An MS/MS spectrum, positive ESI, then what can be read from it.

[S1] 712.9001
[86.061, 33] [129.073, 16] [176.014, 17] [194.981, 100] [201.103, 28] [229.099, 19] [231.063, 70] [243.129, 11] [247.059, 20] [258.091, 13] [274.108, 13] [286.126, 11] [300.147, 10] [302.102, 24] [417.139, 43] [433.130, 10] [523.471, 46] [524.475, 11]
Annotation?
By mass alone: 86.061 C4H8NO+. No formula scored well. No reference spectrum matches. It comes off at 320 s.

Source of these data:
Organism or sample type: Staphylococcus sp.
Instrument: impact HD
Study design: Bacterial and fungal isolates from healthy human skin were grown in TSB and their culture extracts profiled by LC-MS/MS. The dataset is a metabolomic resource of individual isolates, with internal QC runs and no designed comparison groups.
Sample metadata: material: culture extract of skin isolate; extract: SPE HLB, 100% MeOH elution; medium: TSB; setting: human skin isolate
Project: Human Skin Microbiome Isolates
Accession: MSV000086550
